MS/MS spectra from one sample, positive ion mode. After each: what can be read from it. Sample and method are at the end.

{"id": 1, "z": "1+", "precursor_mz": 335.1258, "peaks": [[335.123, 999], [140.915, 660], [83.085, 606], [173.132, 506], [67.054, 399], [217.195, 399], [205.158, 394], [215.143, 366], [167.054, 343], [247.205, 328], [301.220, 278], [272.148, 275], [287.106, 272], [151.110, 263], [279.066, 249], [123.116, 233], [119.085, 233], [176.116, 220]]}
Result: Tentative composition C19H20NaO4+. A better scan would help confirm this. It comes off at 4.1 min.

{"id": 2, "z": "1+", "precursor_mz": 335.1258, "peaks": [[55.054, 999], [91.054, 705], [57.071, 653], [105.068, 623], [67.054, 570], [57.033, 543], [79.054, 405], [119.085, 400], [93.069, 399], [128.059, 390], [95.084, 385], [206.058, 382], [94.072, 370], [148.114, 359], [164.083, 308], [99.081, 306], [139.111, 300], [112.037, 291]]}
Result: [M+Na]+ of C19H20O4; a weak lead is Benzyl butyl phthalate, CCCCOC(=O)c1ccccc1C(=O)OCc1ccccc1 or something close to it. A better scan would help confirm this. (p = 0.54). It comes off at 4.1 min.
Peaks:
206.058 = C11H10O4+•
164.083 = C10H12O2+•
139.111 = C9H15O+
119.085 = C9H11+
99.081 = C6H11O+
91.054 = C7H7+
79.054 = C6H7+
67.054 = C5H7+
57.071 = C4H9+
57.033 = C3H5O+
55.054 = C4H7+
Chance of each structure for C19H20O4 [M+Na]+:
Benzyl butyl phthalate, CCCCOC(=O)c1ccccc1C(=O)OCc1ccccc1 (28%)
something else (72%)

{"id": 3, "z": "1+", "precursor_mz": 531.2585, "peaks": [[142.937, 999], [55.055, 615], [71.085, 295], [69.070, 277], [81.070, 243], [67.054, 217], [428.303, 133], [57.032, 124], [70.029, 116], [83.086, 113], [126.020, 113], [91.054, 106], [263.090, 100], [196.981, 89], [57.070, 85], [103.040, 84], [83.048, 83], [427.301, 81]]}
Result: Tentative composition C29H39O9+. (p = 0.57). It comes off at 4.1 min.
Peaks:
263.090 = C14H15O5+
91.054 = C7H7+
83.086 = C6H11+
81.070 = C6H9+
71.085 = C5H11+
69.070 = C5H9+
67.054 = C5H7+
57.070 = C4H9+
55.055 = C4H7+

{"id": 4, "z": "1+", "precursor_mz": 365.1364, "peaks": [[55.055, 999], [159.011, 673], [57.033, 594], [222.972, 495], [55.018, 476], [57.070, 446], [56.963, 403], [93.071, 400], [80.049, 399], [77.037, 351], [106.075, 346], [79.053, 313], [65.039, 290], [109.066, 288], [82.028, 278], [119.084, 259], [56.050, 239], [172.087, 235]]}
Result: Tentative composition C20H22NaO5+. A better scan would help confirm this. It comes off at 3.9 min.

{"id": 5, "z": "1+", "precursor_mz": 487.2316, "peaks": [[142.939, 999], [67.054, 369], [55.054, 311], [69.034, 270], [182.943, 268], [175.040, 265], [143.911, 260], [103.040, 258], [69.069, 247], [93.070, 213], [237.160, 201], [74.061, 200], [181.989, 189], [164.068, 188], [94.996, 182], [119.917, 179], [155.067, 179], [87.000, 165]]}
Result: Small ions: 103.040 C4H7O3+, 93.070 C7H9+, 74.061 C3H8NO+, 69.069 C5H9+, 69.034 C4H5O+, 67.054 C5H7+, 55.054 C4H7+. Formula: undetermined. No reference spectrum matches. It comes off at 3.9 min.

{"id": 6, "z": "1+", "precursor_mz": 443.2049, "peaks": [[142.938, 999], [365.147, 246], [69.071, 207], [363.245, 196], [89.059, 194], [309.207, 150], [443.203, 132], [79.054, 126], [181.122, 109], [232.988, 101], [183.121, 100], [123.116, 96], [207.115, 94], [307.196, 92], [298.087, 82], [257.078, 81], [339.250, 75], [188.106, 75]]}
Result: Small ions: 89.059 C4H9O2+, 79.054 C6H7+, 69.071 C5H9+. Often a marker: 89.059 (polyethylene glycol unit); isomers are possible. Formula: undetermined. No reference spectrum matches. It comes off at 3.8 min.

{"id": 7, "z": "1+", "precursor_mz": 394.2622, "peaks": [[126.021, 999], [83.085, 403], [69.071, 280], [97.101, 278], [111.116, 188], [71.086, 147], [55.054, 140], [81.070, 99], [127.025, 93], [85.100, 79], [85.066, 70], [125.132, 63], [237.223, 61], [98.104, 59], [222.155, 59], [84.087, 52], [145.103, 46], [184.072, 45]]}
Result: Ion C19H40NO5S+, likely [M+H]+ of C19H39NO5S; structure open. (p = 0.81). It comes off at 4.0 min.
Peaks:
126.021 = C2H8NO3S+
125.132 = C9H17+
111.116 = C8H15+
97.101 = C7H13+
83.085 = C6H11+
81.070 = C6H9+
71.086 = C5H11+
69.071 = C5H9+
55.054 = C4H7+
Chance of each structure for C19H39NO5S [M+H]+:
CCCCCCCCCCCCCCC(O)CC(=O)NCCS(=O)(=O)O (in silico) (20%)
something else (80%)

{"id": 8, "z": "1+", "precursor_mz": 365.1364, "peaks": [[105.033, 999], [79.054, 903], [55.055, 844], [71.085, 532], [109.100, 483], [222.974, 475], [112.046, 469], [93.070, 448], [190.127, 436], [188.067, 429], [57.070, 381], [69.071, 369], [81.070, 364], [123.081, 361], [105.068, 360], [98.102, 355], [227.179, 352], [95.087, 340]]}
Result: Tentative composition C20H22NaO5+. A better scan would help confirm this. (p = 0.77). It comes off at 3.8 min.
Peaks:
123.081 = C8H11O+
105.033 = C7H5O+
93.070 = C7H9+
81.070 = C6H9+
79.054 = C6H7+
71.085 = C5H11+
57.070 = C4H9+
55.055 = C4H7+

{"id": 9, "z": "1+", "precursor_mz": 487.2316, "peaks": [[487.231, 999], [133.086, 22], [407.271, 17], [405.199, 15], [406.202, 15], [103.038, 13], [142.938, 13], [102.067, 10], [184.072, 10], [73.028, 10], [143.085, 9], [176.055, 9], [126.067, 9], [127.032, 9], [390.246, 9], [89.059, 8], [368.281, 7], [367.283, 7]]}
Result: Small ions: 143.085 C11H11+, 133.086 C6H13O3+, 103.038 C4H7O3+, 89.059 C4H9O2+, 73.028 C3H5O2+. Often a marker: 133.086 (polyethylene glycol unit), 89.059 (polyethylene glycol unit); isomers are possible. Formula: undetermined. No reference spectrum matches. It comes off at 3.9 min.

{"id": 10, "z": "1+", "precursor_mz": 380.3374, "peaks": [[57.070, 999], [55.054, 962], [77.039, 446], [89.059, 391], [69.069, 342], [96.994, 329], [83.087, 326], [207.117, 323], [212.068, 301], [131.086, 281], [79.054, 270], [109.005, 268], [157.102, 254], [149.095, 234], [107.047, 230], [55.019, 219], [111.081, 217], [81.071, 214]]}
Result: Small ions: 157.102 C12H13+, 131.086 C10H11+, 111.081 C7H11O+, 89.059 C4H9O2+, 79.054 C6H7+, 77.039 C6H5+, 69.069 C5H9+, 57.070 C4H9+, 55.054 C4H7+, 55.019 C3H3O+. Often a marker: 89.059 (polyethylene glycol unit); isomers are possible. Formula: undetermined. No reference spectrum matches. It comes off at 4.0 min.

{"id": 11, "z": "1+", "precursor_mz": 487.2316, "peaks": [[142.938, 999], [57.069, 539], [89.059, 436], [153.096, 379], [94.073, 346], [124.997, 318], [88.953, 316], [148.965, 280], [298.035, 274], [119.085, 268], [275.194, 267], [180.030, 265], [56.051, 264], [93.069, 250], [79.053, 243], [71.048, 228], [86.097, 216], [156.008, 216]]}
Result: Small ions: 119.085 C9H11+, 93.069 C7H9+, 86.097 C5H12N+, 79.053 C6H7+, 57.069 C4H9+. Often a marker: 86.097 (leucine or isoleucine immonium); isomers are possible. Formula: undetermined. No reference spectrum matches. It comes off at 4.0 min.

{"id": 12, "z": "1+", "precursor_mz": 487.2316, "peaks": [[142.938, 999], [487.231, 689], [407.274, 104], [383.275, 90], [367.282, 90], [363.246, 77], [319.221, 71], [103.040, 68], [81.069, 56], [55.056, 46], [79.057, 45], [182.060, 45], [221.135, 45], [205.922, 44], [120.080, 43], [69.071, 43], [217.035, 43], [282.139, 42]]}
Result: Losses from the precursor: SO3 to 407.274. Small ions: 103.040 C4H7O3+, 81.069 C6H9+. Formula: undetermined. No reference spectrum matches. It comes off at 3.9 min.

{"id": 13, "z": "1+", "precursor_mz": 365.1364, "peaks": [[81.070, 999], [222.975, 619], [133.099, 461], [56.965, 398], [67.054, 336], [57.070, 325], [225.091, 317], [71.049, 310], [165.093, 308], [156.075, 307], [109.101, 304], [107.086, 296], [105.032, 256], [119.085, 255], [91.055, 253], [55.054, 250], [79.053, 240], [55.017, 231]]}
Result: Tentative composition C20H22NaO5+. A better scan would help confirm this. (p = 0.77). It comes off at 3.8 min.
Peaks:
225.091 = C15H13O2+
119.085 = C9H11+
109.101 = C8H13+
107.086 = C8H11+
105.032 = C5H6NaO+
91.055 = C7H7+
81.070 = C6H9+
79.053 = C6H7+
71.049 = C4H7O+
67.054 = C5H7+
57.070 = C4H9+
55.054 = C4H7+
55.017 = C3H3O+

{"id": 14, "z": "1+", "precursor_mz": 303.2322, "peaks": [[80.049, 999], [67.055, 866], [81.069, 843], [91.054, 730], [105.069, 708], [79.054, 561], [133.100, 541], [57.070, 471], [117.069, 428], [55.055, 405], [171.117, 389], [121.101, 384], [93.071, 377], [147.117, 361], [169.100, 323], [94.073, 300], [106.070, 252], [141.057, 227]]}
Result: Ion formula C20H31O2+; adduct and structure open. It comes off at 3.8 min.

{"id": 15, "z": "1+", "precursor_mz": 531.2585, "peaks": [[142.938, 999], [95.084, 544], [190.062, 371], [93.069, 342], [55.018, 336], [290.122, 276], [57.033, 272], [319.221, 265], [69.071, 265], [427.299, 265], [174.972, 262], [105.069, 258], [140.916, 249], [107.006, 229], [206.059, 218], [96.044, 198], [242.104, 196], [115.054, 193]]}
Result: Small ions: 115.054 C9H7+, 105.069 C8H9+, 96.044 C5H6NO+, 93.069 C7H9+, 69.071 C5H9+, 57.033 C3H5O+, 55.018 C3H3O+. Formula: undetermined. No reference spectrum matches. It comes off at 4.1 min.

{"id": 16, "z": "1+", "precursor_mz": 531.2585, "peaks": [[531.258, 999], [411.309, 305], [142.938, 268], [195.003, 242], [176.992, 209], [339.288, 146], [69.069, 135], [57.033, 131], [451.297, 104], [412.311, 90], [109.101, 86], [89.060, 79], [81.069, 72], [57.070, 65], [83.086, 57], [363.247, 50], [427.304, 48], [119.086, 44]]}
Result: Small ions: 119.086 C9H11+, 109.101 C8H13+, 89.060 C4H9O2+, 81.069 C6H9+, 69.069 C5H9+, 57.070 C4H9+, 57.033 C3H5O+. Often a marker: 89.060 (polyethylene glycol unit); isomers are possible. Formula: undetermined. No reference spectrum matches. It comes off at 4.0 min.

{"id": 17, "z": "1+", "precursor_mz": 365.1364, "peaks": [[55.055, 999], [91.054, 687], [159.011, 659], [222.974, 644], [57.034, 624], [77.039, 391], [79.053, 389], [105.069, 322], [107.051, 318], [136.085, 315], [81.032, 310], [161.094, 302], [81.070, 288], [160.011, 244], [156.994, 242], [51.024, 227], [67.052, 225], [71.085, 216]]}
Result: Small ions: 105.069 C8H9+, 91.054 C7H7+, 81.070 C6H9+, 79.053 C6H7+, 77.039 C6H5+, 71.085 C5H11+, 57.034 C3H5O+, 55.055 C4H7+, 51.024 C4H3+. Often a marker: 91.054 (benzyl or tropylium); isomers are possible. Formula: undetermined. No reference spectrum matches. It comes off at 3.8 min.

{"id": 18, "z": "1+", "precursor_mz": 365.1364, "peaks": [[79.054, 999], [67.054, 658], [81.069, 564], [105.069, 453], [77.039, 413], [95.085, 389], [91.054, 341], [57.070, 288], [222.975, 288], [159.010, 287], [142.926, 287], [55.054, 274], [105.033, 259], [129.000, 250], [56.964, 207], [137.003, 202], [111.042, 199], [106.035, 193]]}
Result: Small ions: 105.069 C8H9+, 95.085 C7H11+, 91.054 C7H7+, 79.054 C6H7+, 77.039 C6H5+, 67.054 C5H7+, 57.070 C4H9+, 55.054 C4H7+. Often a marker: 91.054 (benzyl or tropylium); isomers are possible. Formula: undetermined. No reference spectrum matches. It comes off at 3.8 min.

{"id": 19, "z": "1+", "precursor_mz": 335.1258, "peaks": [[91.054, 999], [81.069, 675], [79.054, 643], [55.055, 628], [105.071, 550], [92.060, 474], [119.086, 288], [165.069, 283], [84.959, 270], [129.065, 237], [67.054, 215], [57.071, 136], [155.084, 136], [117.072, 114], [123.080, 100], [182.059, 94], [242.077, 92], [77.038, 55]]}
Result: [M+Na]+ of C19H20O4; a weak lead is Benzyl butyl phthalate, CCCCOC(=O)c1ccccc1C(=O)OCc1ccccc1 or something close to it. A better scan would help confirm this. (p = 0.57). It comes off at 4.1 min.
Peaks:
123.080 = C8H11O+
119.086 = C9H11+
105.071 = C8H9+
91.054 = C7H7+
81.069 = C6H9+
79.054 = C6H7+
77.038 = C6H5+
67.054 = C5H7+
57.071 = C4H9+
55.055 = C4H7+
Chance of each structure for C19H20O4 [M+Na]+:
Benzyl butyl phthalate, CCCCOC(=O)c1ccccc1C(=O)OCc1ccccc1 (28%)
something else (72%)

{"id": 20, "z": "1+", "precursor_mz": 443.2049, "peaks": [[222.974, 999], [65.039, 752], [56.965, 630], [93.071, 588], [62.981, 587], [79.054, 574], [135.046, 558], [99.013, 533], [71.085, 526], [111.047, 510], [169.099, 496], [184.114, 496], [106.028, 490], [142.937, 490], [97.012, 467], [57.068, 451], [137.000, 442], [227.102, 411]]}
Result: Small ions: 93.071 C7H9+, 79.054 C6H7+, 71.085 C5H11+, 65.039 C5H5+. Formula: undetermined. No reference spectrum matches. It comes off at 3.8 min.

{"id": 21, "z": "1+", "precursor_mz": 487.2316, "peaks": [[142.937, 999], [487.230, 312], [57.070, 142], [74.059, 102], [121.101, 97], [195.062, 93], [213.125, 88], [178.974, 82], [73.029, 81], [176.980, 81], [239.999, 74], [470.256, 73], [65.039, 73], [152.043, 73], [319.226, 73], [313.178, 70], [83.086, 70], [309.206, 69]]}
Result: Small ions: 121.101 C9H13+, 83.086 C6H11+, 74.059 C3H8NO+, 73.029 C3H5O2+, 65.039 C5H5+, 57.070 C4H9+. Formula: undetermined. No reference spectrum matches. It comes off at 4.0 min.

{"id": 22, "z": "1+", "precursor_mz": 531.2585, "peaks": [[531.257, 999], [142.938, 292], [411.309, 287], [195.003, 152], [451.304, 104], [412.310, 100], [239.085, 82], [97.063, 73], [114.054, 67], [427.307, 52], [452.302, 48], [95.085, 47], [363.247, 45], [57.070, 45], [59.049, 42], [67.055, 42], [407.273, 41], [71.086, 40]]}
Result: Small ions: 95.085 C7H11+, 59.049 C3H7O+, 57.070 C4H9+. Formula: undetermined. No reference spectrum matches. It comes off at 4.1 min.

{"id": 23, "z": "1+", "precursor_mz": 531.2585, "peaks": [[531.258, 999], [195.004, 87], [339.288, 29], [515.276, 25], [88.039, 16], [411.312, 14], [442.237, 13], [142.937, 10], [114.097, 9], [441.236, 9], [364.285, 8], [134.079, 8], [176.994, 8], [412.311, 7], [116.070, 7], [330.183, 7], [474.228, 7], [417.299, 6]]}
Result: Small ions: 116.070 C5H10NO2+, 88.039 C3H6NO2+. Formula: undetermined. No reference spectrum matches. It comes off at 4.0 min.

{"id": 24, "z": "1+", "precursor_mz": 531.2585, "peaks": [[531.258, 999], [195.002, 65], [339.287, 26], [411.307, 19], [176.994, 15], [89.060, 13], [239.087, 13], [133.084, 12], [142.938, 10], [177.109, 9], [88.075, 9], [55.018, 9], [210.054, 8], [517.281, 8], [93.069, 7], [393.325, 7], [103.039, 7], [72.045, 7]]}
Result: Small ions: 103.039 C4H7O3+, 89.060 C4H9O2+, 88.075 C4H10NO+, 72.045 C3H6NO+, 55.018 C3H3O+. Often a marker: 89.060 (polyethylene glycol unit); isomers are possible. Formula: undetermined. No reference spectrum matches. It comes off at 4.1 min.

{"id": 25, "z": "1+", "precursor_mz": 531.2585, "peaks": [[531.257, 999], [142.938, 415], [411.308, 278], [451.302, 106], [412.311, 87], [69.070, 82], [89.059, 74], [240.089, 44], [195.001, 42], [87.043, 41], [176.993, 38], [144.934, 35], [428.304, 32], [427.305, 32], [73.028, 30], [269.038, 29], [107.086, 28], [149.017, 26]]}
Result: Losses from the precursor: SO3 to 451.302. Small ions: 107.086 C8H11+, 89.059 C4H9O2+, 87.043 C4H7O2+, 73.028 C3H5O2+, 69.070 C5H9+. Often a marker: 89.059 (polyethylene glycol unit); isomers are possible. Formula: undetermined. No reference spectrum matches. It comes off at 4.1 min.

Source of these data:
Sample origin: Tunicata
MS platform: 6545 Q-TOF LC/MS
Preparation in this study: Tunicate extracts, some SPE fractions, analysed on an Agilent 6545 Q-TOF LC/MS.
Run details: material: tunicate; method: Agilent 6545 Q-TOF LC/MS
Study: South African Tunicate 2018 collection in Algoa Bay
